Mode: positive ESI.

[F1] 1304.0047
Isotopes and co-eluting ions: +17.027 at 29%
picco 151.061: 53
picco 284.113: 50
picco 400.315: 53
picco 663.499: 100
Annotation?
Tentative composition C82H136NaO10+. This ion alone may not settle the call. Retention time: 869 s. CE 30.

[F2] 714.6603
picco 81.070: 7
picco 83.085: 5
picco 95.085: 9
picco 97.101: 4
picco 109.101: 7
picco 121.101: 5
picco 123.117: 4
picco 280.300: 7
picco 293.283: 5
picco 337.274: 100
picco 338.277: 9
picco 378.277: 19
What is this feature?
Tentative composition C43H88NO6+. This ion alone may not settle the call. The spectrum may be mixed. Retention time: 869 s. CE 30.
Annotated peaks: 81.070: C6H9+; 83.085: C6H11+; 95.085: C7H11+; 97.101: C7H13+; 109.101: C8H13+; 121.101: C9H13+; 123.117: C9H15+; 280.300: C19H38N+; 293.283: C20H37O+; 337.274: C21H37O3+

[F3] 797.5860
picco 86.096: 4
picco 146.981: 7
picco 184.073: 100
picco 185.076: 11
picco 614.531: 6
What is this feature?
Tentative composition C45H83NO8P+. The spectrum may be mixed. Retention time: 869 s. CE 30.

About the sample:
Organism or sample type: Caenorhabditis elegans
Instrument: Thermo Orbitrap ID-X Tribrid
Run details: method: positive mode lipidomics, C18; material: whole worms (day 1 adults); genotype: wild type; medium: NGM plates with OP50, 51 mM NaCl; time: day 1 adult; chromatography: Reversed phase; Thermo Accucore Vanquish C18+ UHPLC (100 x 2.1mm, 1.5um)
Data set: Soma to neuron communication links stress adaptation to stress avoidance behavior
